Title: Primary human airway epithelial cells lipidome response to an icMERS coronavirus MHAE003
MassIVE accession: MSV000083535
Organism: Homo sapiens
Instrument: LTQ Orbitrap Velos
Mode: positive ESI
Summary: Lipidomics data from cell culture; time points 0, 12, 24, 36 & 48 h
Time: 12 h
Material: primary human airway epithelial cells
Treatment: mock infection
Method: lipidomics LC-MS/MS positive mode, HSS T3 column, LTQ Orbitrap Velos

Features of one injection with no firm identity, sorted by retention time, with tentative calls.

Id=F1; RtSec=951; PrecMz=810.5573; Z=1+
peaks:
<121.0647, 16> C8H9O+
<131.0702, 11> C6H11O3+
<133.0859, 100> C6H13O3+
<147.0803, 15> C10H11O+
<149.0960, 9> C10H13O+
<165.0909, 14> C10H13O2+
<175.0962, 6> C8H15O4+
<177.1119, 19> C8H17O4+
<191.1062, 6> C12H15O2+
<207.9978, 9>
<247.2054, 57> C17H27O+
<273.2213, 9> C19H29O+
<289.2519, 6> C20H33O+
<291.2316, 73> C19H31O2+
//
[M+NH4]+ of C41H76O14; a weak lead is CCCCCCCCCc1ccc(OCCOCCOCCOCCOCCOCCOCCOCCOCCOCCOCCOCCOCCO)cc1 or something close to it. Class: Phenol ethers. (p = 0.53).
Possible structures for C41H76O14 [M+NH4]+ (probability): CCCCCCCCCc1ccc(OCCOCCOCCOCCOCCOCCOCCOCCOCCOCCOCCOCCOCCO)cc1 (0.38); CCC(C)CCC(CC)c1ccc(OCCOCCOCCOCCOCCOCCOCCOCCOCCOCCOCCOCCOCCO)cc1 (0.06); CCCCCCC(C)(C)c1ccc(OCCOCCOCCOCCOCCOCCOCCOCCOCCOCCOCCOCCOCCO)cc1 (0.05); CCCCCC(C)(CC)c1ccc(OCCOCCOCCOCCOCCOCCOCCOCCOCCOCCOCCOCCOCCO)cc1 (0.04); none of these (0.47)

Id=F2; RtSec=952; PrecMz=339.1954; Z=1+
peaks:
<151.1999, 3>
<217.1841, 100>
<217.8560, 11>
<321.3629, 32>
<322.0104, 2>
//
Ion formula C22H27O3+; adduct and structure open. A better scan would help confirm this. Much of the strong signal is not assigned to this ion.

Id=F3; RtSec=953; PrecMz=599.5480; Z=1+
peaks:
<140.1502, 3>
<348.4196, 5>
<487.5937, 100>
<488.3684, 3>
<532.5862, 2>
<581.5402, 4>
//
Likely inorganic or metal-containing ion. (p = 0.80)

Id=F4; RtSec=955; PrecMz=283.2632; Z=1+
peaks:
<91.0544, 52> C7H7+ loss of C11H28O2
<95.0857, 76> C7H11+ loss of C11H24O2
<97.1013, 46> C7H13+ loss of C11H22O2
<107.0857, 29> C8H11+ loss of C10H24O2
<109.1012, 71> C8H13+ loss of C10H22O2
<111.1169, 37> C8H15+ loss of C10H20O2
<121.1012, 50> C9H13+ loss of C9H22O2
<123.1169, 100> C9H15+ loss of C9H20O2
<135.1169, 29> C10H15+ loss of C8H20O2
<137.1324, 46> C10H17+ loss of C8H18O2
<149.0598, 32>
<151.1482, 26> C11H19+ loss of C7H16O2
<161.0961, 51>
<163.1480, 25>
//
Likely formula C18H34O2 ([M+H]+, ion C18H35O2+). (p = 0.88)

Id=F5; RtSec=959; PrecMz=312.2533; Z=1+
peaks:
<95.0856, 18> C7H11+
<97.1012, 28> C7H13+
<109.1012, 22> C8H13+
<111.1168, 20> C8H15+
<121.0645, 28> C8H9O+ loss of C10H25NO2
<165.0909, 17> C10H13O2+ loss of C8H21NO
<183.1013, 95> C10H15O3+ loss of C8H19N
<245.2273, 14>
<253.2526, 13> C17H33O+ loss of CHNO2
<263.2370, 20>
<270.2790, 100>
<281.2469, 21>
<294.2757, 14>
<299.2581, 50>
//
Best ion formula, uncertain: C18H34NO3+. A better scan would help confirm this. (p = 0.51)

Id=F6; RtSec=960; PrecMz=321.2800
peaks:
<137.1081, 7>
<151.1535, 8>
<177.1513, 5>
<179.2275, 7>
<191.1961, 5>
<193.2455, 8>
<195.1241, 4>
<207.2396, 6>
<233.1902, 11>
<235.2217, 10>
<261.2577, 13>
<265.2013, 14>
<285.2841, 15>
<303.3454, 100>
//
Best ion formula, uncertain: C21H37O2+. A better scan would help confirm this. Much of the strong signal is not assigned to this ion.

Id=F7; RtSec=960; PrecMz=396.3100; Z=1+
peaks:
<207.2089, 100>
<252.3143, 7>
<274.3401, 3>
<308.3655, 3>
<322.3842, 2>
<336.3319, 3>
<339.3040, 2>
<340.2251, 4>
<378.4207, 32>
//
Best ion formula, uncertain: C23H42NO4+.

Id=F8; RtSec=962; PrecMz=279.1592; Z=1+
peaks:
<95.0855, 4> C7H11+ loss of C9H12O4
<109.1012, 7> C8H13+ loss of C8H10O4
<121.1012, 6> C9H13+ loss of C7H10O4
<123.1166, 4>
<135.1166, 3>
<137.0958, 4> C9H13O+ loss of C7H10O3
<149.0233, 100> C8H5O3+ loss of C8H18O
<149.1330, 3>
<153.0914, 4>
<167.1073, 3>
<181.1228, 4>
<195.1379, 4> C12H19O2+ loss of C4H4O2
<223.1684, 3>
<261.2215, 7>
//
Likely formula C16H22O4 ([M+H]+, ion C16H23O4+). Class: Benzene and substituted derivatives. (p = 0.93).
Possible structures for C16H22O4 [M+H]+ (probability): Dibutyl phthalate, CCCCOC(=O)c1ccccc1C(=O)OCCCC (0.30); Diisobutyl phthalate, CC(C)COC(=O)c1ccccc1C(=O)OCC(C)C (0.07); MEHP, CCCCC(CC)COC(=O)c1ccccc1C(=O)O (0.05); none of these (0.58)

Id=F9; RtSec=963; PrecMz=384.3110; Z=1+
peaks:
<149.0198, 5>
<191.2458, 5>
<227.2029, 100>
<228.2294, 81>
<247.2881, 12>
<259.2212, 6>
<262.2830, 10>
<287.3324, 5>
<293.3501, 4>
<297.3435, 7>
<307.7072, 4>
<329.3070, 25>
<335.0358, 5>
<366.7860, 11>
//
Best ion formula, uncertain: C22H42NO4+. Much of the strong signal is not assigned to this ion.

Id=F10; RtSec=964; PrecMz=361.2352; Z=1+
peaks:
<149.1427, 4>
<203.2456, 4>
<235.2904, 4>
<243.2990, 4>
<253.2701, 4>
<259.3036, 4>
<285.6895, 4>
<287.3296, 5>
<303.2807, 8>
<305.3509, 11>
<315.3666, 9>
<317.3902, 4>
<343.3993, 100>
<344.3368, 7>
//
Best ion formula, uncertain: C20H34NaO4+. This ion alone may not settle the call.

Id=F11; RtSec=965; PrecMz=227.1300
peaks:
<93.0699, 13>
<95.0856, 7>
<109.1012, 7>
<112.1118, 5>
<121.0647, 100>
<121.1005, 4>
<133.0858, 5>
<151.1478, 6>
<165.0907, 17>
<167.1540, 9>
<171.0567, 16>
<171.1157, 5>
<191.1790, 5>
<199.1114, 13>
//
Low-mass fragments fit 167.1540 C10H19N2+, 151.1478 C11H19+, 109.1012 C8H13+, 95.0856 C7H11+, 93.0699 C7H9+. Formula: undetermined. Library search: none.

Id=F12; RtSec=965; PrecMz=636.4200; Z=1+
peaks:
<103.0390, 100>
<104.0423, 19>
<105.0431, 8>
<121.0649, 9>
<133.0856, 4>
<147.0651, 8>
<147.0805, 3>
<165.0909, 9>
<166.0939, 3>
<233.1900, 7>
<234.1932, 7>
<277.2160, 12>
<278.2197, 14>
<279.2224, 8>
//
Best ion formula, uncertain: C32H60NO11+. The selected precursor is its M+2 isotope peak. (p = 0.64)

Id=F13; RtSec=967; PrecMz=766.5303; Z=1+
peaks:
<121.0647, 16> C8H9O+
<131.0701, 10> C6H11O3+
<133.0859, 100> C6H13O3+
<147.0804, 14> C10H11O+
<149.0959, 8> C10H13O+
<163.1119, 4> C11H15O+
<165.0909, 16> C10H13O2+
<175.0965, 6> C8H15O4+
<177.1119, 22> C8H17O4+
<191.1065, 5> C12H15O2+
<209.1166, 6> C12H17O3+
<247.2054, 48> C17H27O+
<273.2212, 8> C19H29O+
<291.2317, 69> C19H31O2+
//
[M+NH4]+ of C39H72O13; a weak lead is CCCCCCCCCc1ccc(OCCOCCOCCOCCOCCOCCOCCOCCOCCOCCOCCOCCO)cc1 or something close to it. Class: Phenol ethers. (p = 0.53).
Possible structures for C39H72O13 [M+NH4]+ (probability): CCCCCCCCCc1ccc(OCCOCCOCCOCCOCCOCCOCCOCCOCCOCCOCCOCCO)cc1 (0.36); CCC(C)CCC(CC)c1ccc(OCCOCCOCCOCCOCCOCCOCCOCCOCCOCCOCCOCCO)cc1 (0.04); CCCCCCC(C)(C)c1ccc(OCCOCCOCCOCCOCCOCCOCCOCCOCCOCCOCCOCCO)cc1 (0.03); none of these (0.57)

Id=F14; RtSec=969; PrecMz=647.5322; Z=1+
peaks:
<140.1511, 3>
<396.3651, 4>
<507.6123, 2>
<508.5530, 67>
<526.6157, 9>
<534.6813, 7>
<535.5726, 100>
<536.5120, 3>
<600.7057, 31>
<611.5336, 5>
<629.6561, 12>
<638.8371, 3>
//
Likely inorganic or metal-containing ion. (p = 0.80)

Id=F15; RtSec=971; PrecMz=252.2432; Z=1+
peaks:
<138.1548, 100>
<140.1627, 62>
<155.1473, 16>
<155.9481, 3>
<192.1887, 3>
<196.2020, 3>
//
Ion formula C15H30N3+; adduct and structure open. A better scan would help confirm this. Much of the strong signal is not assigned to this ion.
